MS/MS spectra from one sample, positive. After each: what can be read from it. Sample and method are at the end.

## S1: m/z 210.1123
strong: m/z 164.1070 [C10H14NO+ loss of CH2O2]
weak: m/z 56.9650, 69.0706 [C5H9+], 70.0659, 91.0547, 103.0546 [C8H7+], 105.0703 [C8H9+], 107.0496, 117.0701, 118.0655, 119.0731, 120.0810 [C8H10N+ loss of C3H6O3], 129.0700 [C10H9+ loss of CH7NO3], 131.0494, 137.0597, 146.0964 [C10H12N+ loss of CH2O2 + H2O], 147.0440, 167.0701, 182.0810 [C9H12NO3+ loss of C2H4], 210.1130 [C11H16NO3+ precursor]
What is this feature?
[M+H]+ of C11H15NO3; best candidate, uncertain: 2-(2-hydroxyethylamino)-3-phenylpropanoic acid, O=C(O)C(Cc1ccccc1)NCCO. Confidence 0.66. Collision energy 27.5.
Structure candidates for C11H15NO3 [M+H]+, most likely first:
2-(2-hydroxyethylamino)-3-phenylpropanoic acid, O=C(O)C(Cc1ccccc1)NCCO: 0.66
none of these: 0.34

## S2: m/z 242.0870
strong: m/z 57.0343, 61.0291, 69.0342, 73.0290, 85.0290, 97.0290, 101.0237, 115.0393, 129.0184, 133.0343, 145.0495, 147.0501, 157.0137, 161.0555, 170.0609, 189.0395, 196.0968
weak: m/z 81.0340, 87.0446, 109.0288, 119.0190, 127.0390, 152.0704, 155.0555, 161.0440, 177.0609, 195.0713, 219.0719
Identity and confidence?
By mass alone: 97.0290 C5H5O2+, 87.0446 C4H7O2+, 85.0290 C4H5O2+, 81.0340 C5H5O+, 73.0290 C3H5O2+. Collision energy 27.5.

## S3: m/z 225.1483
strong: m/z 71.0499 [C4H7O+], 99.0445 [C5H7O2+], 107.0859 [C8H11+], 109.0651 [C7H9O+], 123.0805 [C8H11O+], 167.1067 [C10H15O2+ loss of C3H6O], 183.1379 [C11H19O2+ loss of C2H2O], 225.1482 [C13H21O3+ precursor]
weak: m/z 55.0551 [C4H7+], 79.0549 [C6H7+], 81.0705 [C6H9+], 83.0861 [C6H11+], 85.0290 [C4H5O2+], 91.0547 [C7H7+], 93.0703, 95.0860 [C7H11+], 105.0701 [C8H9+], 113.0962 [C7H13O+], 119.0857, 121.1014 [C9H13+], 123.1170 [C9H15+], 125.0962 [C8H13O+], 139.1117 [C9H15O+ loss of C4H6O2], 147.1169 [C11H15+ loss of C2H6O3], 149.0961 [C10H13O+ loss of C3H8O2], 165.1274 [C11H17O+ loss of C2H4O2], 189.1272, 207.1383
What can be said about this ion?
C13H21O3+; most likely C13H20O3 as [M+H]+. No structure assigned. Confidence 0.84. Collision energy 27.5.

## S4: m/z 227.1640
strong: m/z 67.0551 [C5H7+], 69.0706 [C5H9+], 79.0549 [C6H7+], 81.0705 [C6H9+], 93.0704 [C7H9+], 95.0861 [C7H11+], 107.0859 [C8H11+], 121.1013 [C9H13+], 135.1170 [C10H15+ loss of C3H8O3], 149.1325 [C11H17+ loss of C2H6O3], 159.1168 [C12H15+ loss of CH8O3], 195.1378 [C12H19O2+ loss of CH4O]
weak: m/z 55.0551 [C4H7+], 57.0343 [C3H5O+], 71.0497 [C4H7O+], 83.0498 [C5H7O+], 83.0862 [C6H11+], 85.0654 [C5H9O+], 91.0547 [C7H7+], 95.0497 [C6H7O+], 97.0653 [C6H9O+], 105.0704 [C8H9+], 111.0806 [C7H11O+], 117.0701 [C9H9+], 131.0857 [C10H11+ loss of C3H12O3], 133.1010 [C10H13+ loss of C3H10O3], 167.0705, 177.1277 [C12H17O+ loss of CH6O2]
Best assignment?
C13H23O3+; most likely C13H22O3 as [M+H]+. No structure assigned. Class: Fatty Acyls. Confidence 0.78. Collision energy 27.5.

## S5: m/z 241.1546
strong: m/z 241.1545 [C12H21N2O3+ precursor]
weak: m/z 57.0344 [C3H5O+], 58.0659 [C3H8N+], 61.0292 [C2H5O2+], 69.0342 [C4H5O+], 70.0659 [C4H8N+], 73.0292 [C3H5O2+], 81.0341 [C5H5O+], 84.0813 [C5H10N+], 85.0290 [C4H5O2+], 85.0654 [C5H9O+], 97.0290 [C5H5O2+], 98.9759, 99.0444 [C5H7O2+], 116.9861, 119.0190, 127.0390 [C6H7O3+], 128.1072 [C7H14NO+], 134.0601, 152.0706 [C8H10NO2+ loss of C4H11NO], 161.0292, 161.0552, 170.0605, 174.9854, 196.0966 [C10H14NO3+ loss of C2H7N], 198.9850, 216.9959, 223.0628
Annotation?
Ion formula probably C12H21N2O3+. Confidence 0.81. Collision energy 27.5.

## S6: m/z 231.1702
strong: m/z 72.0815 [C4H10N+]
weak: m/z 185.1324, 231.1712 [C11H23N2O3+ precursor]
What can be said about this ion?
C11H23N2O3+; most likely C11H22N2O3 as [M+H]+. No structure assigned. Confidence 0.89. Collision energy 27.5.
Structure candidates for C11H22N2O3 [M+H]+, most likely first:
ValylIsoleucine, CCC(C)C(NC(=O)C(N)C(C)C)C(=O)O: 0.28
Valylleucine, CC(C)CC(NC(=O)C(N)C(C)C)C(=O)O: 0.11
none of these: 0.61

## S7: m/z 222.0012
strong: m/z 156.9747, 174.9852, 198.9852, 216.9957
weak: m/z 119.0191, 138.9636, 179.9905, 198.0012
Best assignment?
Reads as inorganic or metal-containing ion. Confidence 0.80. Collision energy 27.5.

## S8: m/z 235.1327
strong: m/z 57.0343 [C3H5O+], 57.0707 [C4H9+], 67.0550 [C5H7+], 69.0706 [C5H9+], 81.0341 [C5H5O+], 81.0705 [C6H9+], 83.0498 [C5H7O+], 85.0289 [C4H5O2+], 91.0547 [C7H7+], 93.0704 [C7H9+], 95.0496 [C6H7O+], 95.0860 [C7H11+], 105.0702 [C8H9+], 107.0859 [C8H11+], 109.0650 [C7H9O+], 119.0857 [C9H11+], 121.1012 [C9H13+], 123.0809 [C8H11O+], 133.1012 [C10H13+], 135.0804 [C9H11O+], 137.0961 [C9H13O+ loss of C5H6O2], 147.1168 [C11H15+ loss of C3H4O3], 149.0960 [C10H13O+ loss of C4H6O2], 151.1116 [C10H15O+ loss of C4H4O2], 173.0961 [C12H13O+ loss of C2H6O2], 179.1066 [C11H15O2+ loss of C3H4O], 217.1223 [C14H17O2+ loss of H2O], 235.1335 [C14H19O3+ precursor]
Identity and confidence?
C14H19O3+; most likely C14H18O3 as [M+H]+. No structure assigned. Confidence 0.82. Collision energy 27.5.
Structure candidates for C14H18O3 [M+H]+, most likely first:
5,9-dimethyl-10-oxododeca-2,4,6,8-tetraenoic acid, CCC(=O)C(C)=CC=CC(C)=CC=CC(=O)O: 0.06
Gyrinal, CC(=O)C=CC(=O)C(C)=CCCC(C)=CC=O: 0.05
none of these: 0.89

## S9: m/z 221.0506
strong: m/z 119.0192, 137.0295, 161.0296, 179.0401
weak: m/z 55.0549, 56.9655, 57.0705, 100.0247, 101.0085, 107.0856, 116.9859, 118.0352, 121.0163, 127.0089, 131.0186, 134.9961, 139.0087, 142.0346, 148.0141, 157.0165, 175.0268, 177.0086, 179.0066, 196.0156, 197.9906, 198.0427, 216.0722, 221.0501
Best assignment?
Mass differences fit C2H2O to 179.0401, C2H4O2 to 161.0296. Collision energy 27.5.

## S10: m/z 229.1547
strong: m/z 70.0659 [C4H8N+ pyrrolinium (proline/pyrrolidine immonium)], 142.0862 [C7H12NO2+ loss of C4H9NO], 229.1545 [C11H21N2O3+ precursor]
weak: m/z 56.9656, 58.0659 [C3H8N+], 59.0737, 60.0816 [C3H10N+ protonated trimethylamine], 68.0502, 96.0813, 98.9759, 114.0553 [C5H8NO2+], 114.0916 [C6H12NO+], 116.0710, 124.0758 [C7H10NO+], 126.0916, 170.0812 [C8H12NO3+ loss of C3H9N]
What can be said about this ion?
Likely Tmap, CC(C(=O)N1CCCC1C(=O)[O-])[N+](C)(C)C (C11H21N2O3, [M]+). Confidence 0.70. Collision energy 27.5.
Structure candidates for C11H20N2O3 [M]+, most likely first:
Tmap, CC(C(=O)N1CCCC1C(=O)[O-])[N+](C)(C)C: 0.70
none of these: 0.30

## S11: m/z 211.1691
strong: m/z 67.0550 [C5H7+], 81.0705 [C6H9+], 95.0860 [C7H11+], 107.0858 [C8H11+], 109.1015 [C8H13+], 119.0857, 133.1011 [C10H13+ loss of C3H10O2], 135.1168 [C10H15+ loss of C3H8O2], 175.1480 [C13H19+ loss of 2 H2O], 193.1587 [C13H21O+ loss of H2O]
weak: m/z 55.0551 [C4H7+], 69.0342 [C4H5O+], 69.0706 [C5H9+], 81.0341 [C5H5O+], 83.0498 [C5H7O+], 83.0861 [C6H11+], 91.0547 [C7H7+], 93.0703 [C7H9+], 105.0702 [C8H9+], 109.0651 [C7H9O+], 121.1013 [C9H13+ loss of C4H10O2], 123.0805 [C8H11O+ loss of C5H12O], 123.1169 [C9H15+ loss of C4H8O2], 137.0961 [C9H13O+ loss of C4H10O], 151.1118 [C10H15O+ loss of C3H8O], 151.1481 [C11H19+ loss of C2H4O2], 167.0701, 193.1223
Best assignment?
C13H23O2+; most likely C13H22O2 as [M+H]+. No structure assigned. Confidence 0.82. Collision energy 27.5.

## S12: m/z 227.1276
strong: m/z 56.9656, 67.0550 [C5H7+], 79.0548 [C6H7+], 85.0654 [C5H9O+ from *CC=CCCO], 93.0704 [C7H9+], 107.0859 [C8H11+], 121.1013 [C9H13+], 123.0441 [C7H7O2+], 131.0856 [C10H11+ loss of C2H8O4], 139.0389 [C7H7O3+ loss of C5H12O], 145.1013 [C11H13+ loss of CH6O4], 149.0961 [C10H13O+ loss of C2H6O3], 151.0390, 155.0702 [C8H11O3+ from *CC1C(=O)CCC1CC(=O)O], 163.1116 [C11H15O+ loss of CH2O2 + H2O], 167.0702 [C9H11O3+ loss of C3H8O], 167.1066 [C10H15O2+ from *C1CCC(=O)C1CC=CCCO], 181.0495, 183.0308, 191.1066 [C12H15O2+ loss of 2 H2O], 192.0362, 197.0120, 209.1171 [C12H17O3+ loss of H2O], 227.1264 [C12H19O4+ precursor]
weak: m/z 71.0499 [C4H7O+ from *C=CCCO], 91.0547 [C7H7+], 111.0443 [C6H7O2+], 140.0470 [C7H8O3+•]
What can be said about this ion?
Likely 12-hydroxyjasmonic acid, O=C(O)CC1CCC(=O)C1CC=CCCO (C12H18O4, [M+H]+). Class: Fatty Acyls. Confidence 0.82. Collision energy 27.5.
Structure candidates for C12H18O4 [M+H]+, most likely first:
12-hydroxyjasmonic acid, O=C(O)CC1CCC(=O)C1CC=CCCO: 0.82
5-[2-(5-acetyloxolan-2-yl)ethyl]oxolan-2-one, CC(=O)C1CCC(CCC2CCC(=O)O2)O1: 0.03
none of these: 0.15

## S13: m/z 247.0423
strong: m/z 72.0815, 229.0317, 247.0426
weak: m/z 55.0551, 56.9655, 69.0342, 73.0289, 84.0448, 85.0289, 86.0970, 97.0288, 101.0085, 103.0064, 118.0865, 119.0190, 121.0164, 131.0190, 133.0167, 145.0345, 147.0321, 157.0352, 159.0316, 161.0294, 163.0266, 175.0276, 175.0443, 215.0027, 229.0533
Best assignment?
Mass differences fit H2O to 229.0317. By mass alone: 97.0288 C5H5O2+, 84.0448 C4H6NO+. Collision energy 27.5.

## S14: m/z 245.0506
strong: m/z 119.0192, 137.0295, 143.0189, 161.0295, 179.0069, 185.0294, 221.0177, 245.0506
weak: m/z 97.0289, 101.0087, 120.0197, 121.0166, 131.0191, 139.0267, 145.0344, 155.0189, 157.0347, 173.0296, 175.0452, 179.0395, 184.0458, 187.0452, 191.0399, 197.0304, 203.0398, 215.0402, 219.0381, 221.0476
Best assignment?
Mass differences fit C2H2O to 203.0398, C2H4O2 to 185.0294. Collision energy 27.5.

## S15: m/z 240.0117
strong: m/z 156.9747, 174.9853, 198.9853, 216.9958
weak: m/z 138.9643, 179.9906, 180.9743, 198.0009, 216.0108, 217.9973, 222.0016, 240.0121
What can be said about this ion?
Reads as inorganic or metal-containing ion. Confidence 0.80. Collision energy 27.5.

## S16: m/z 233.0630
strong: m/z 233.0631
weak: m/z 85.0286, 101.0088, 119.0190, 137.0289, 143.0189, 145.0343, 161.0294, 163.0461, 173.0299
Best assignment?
Ion formula probably C7H14NaO7+. The call may need more than this one scan. Collision energy 27.5.

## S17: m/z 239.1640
strong: m/z 55.0551 [C4H7+], 67.0550 [C5H7+], 79.0549 [C6H7+], 81.0705 [C6H9+], 83.0498 [C5H7O+], 91.0548 [C7H7+], 93.0704 [C7H9+], 95.0497 [C6H7O+], 95.0861 [C7H11+], 105.0702 [C8H9+], 119.0857 [C9H11+], 129.0700 [C10H9+], 147.1168 [C11H15+ loss of C3H8O3], 171.1168 [C13H15+ loss of CH8O3], 189.1270 [C13H17O+ loss of CH6O2], 207.1381 [C13H19O2+ loss of CH4O]
weak: m/z 53.0393 [C4H5+], 57.0706 [C4H9+], 69.0706 [C5H9+], 83.0863 [C6H11+], 89.0602, 107.0858 [C8H11+], 109.1015 [C8H13+], 123.0805 [C8H11O+], 133.1010 [C10H13+], 143.0856 [C11H11+ loss of C3H12O3], 145.1018 [C11H13+ loss of C3H10O3], 161.1328 [C12H17+ loss of C2H6O3]
Identity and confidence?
C14H23O3+; most likely C14H22O3 as [M+H]+. No structure assigned. Confidence 0.76. Collision energy 27.5.

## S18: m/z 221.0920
strong: m/z 130.0652 [C9H8N+ loss of C2H5NO3], 132.0444 [C8H6NO+ loss of C3H7NO2], 157.0760 [C10H9N2+ loss of CH2O2 + H2O], 158.0601 [C10H8NO+ loss of CH5NO2], 175.0866 [C10H11N2O+ loss of CH2O2], 203.0815 [C11H11N2O2+ loss of H2O], 221.0920 [C11H13N2O3+ precursor]
weak: m/z 94.0656, 148.0756, 153.0184, 176.0706, 186.0548, 204.0660 [C11H10NO3+ loss of NH3]
Annotation?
[M+H]+ of C11H12N2O3; best candidate, uncertain: Oxindolylalanine, NC(CC1C(=O)Nc2ccccc21)C(=O)O. Confidence 0.63. Collision energy 27.5.
Structure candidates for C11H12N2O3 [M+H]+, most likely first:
Oxindolylalanine, NC(CC1C(=O)Nc2ccccc21)C(=O)O: 0.63
O=C(O)C1CC2c3ccccc3NOC2N1: 0.04
2-(3-amino-2-oxo-3,4-dihydro-1H-quinolin-4-yl)acetic acid, NC1C(=O)Nc2ccccc2C1CC(=O)O: 0.04
O=C(O)C1CC2(O)c3ccccc3NC2N1: 0.03
none of these: 0.26

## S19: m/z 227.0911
strong: m/z 73.0291 [C3H5O2+], 140.0468 [C7H8O3+•], 155.0702 [C8H11O3+ loss of C3H4O2], 181.0494 [C9H9O4+ loss of C2H6O], 209.0807 [C11H13O4+ loss of H2O], 227.0911 [C11H15O5+ precursor]
weak: m/z 55.0187 [C3H3O+], 65.0393 [C5H5+], 67.0548, 71.0497, 85.0289 [C4H5O2+], 91.0547, 95.0497 [C6H7O+], 95.0859, 97.0652 [C6H9O+], 100.1127, 107.0859, 110.0365, 123.0442 [C7H7O2+], 125.0596, 125.0960, 133.1012, 153.0910, 167.0703 [C9H11O3+ loss of C2H4O2], 171.0653 [C8H11O4+ loss of C3H4O], 173.0806 [C8H13O4+ loss of C3H2O], 179.0697, 181.0850
What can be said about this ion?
[M+H]+ of C11H14O5; best candidate, uncertain: COc1cc(C(=O)CCO)cc(OC)c1O. Class: Organooxygen compounds. Confidence 0.67. Collision energy 27.5.
Structure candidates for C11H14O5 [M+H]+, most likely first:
COc1cc(C(=O)CCO)cc(OC)c1O: 0.67
none of these: 0.33

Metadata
Organism listed for the study: Vernicia fordii
MS platform: Q Exactive
Study: Reference metabolome of Vernicia fordii, several tissues, redundant spectra removed
